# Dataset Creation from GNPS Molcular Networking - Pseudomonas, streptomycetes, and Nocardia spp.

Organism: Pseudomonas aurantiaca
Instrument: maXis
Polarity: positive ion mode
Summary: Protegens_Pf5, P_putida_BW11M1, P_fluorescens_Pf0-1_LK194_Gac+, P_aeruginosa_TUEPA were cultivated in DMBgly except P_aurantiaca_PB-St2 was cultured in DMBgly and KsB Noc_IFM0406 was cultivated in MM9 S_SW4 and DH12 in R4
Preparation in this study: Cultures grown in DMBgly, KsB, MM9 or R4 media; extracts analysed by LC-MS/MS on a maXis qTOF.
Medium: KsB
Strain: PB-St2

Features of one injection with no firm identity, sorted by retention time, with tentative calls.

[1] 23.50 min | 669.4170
#1 669.419 / 100 C34H62NaO11+ precursor
#2 347.220 / 51 C19H32NaO4+
#3 348.223 / 9
Result: Likely formula C34H62O11 ([M+Na]+, ion C34H62NaO11+). Another ion of the same compound would help confirm this. Confidence 0.83.

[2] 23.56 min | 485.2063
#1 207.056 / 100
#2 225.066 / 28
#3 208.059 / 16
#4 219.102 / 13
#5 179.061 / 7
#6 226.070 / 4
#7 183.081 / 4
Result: Formula candidates: C21H33N4O7S+ (score 0.13, explains 100%). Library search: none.

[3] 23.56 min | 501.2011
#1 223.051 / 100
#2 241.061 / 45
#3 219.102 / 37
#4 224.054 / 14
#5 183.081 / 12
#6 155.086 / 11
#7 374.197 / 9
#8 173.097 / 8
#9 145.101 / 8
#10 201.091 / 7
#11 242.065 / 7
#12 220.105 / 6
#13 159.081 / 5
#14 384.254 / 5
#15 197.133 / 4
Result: Low-mass fragments fit 155.086 C12H11+, 145.101 C11H13+. Formula candidates: C21H33N4O8S+ (score 0.18, explains 94%). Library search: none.

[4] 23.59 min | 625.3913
#1 625.394 / 100 C32H58NaO10+ precursor
#2 347.220 / 10 C19H32NaO4+
#3 348.224 / 2
#4 303.194 / 2 C17H28NaO3+
#5 347.126 / 2
#6 365.230 / 1 C19H34NaO5+
#7 345.150 / 1
Result: Likely formula C32H58O10 ([M+Na]+, ion C32H58NaO10+). Another ion of the same compound would help confirm this. Confidence 0.86.

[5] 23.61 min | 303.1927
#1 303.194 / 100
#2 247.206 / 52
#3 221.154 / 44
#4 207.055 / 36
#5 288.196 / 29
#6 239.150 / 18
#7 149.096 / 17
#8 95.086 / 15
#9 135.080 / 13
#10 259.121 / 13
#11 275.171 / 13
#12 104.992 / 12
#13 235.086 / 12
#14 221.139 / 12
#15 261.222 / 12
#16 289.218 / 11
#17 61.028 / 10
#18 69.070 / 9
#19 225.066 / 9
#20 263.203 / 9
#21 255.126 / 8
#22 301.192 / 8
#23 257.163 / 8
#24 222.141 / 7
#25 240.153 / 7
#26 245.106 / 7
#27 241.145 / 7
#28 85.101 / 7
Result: Low-mass fragments fit 149.096 C10H13O+, 95.086 C7H11+, 85.101 C6H13+, 69.070 C5H9+, 61.028 C2H5O2+. No confident formula. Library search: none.

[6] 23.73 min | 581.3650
#1 581.367 / 100 C30H54NaO9+ precursor
#2 303.194 / 25 C17H28NaO3+
#3 304.197 / 4
Result: [M+Na]+ of C30H54O9; best candidate, uncertain: Anapoe-X-114, CC(C)(C)CC(C)(C)c1ccc(OCCOCCOCCOCCOCCOCCOCCOCCO)cc1. Likely class: Benzene and substituted derivatives. Another ion of the same compound would help confirm this. Confidence 0.63.

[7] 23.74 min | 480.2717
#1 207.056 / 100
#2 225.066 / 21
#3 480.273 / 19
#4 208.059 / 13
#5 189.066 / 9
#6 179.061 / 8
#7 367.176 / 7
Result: Composition C27H39NNaO5+; not identified further. Another ion of the same compound would help confirm this. Much of the strong signal is not assigned to this ion.

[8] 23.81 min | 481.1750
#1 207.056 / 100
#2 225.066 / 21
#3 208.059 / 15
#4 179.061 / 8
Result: Formula candidates: C21H29N4O7S+ (score 0.18, explains 100%). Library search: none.
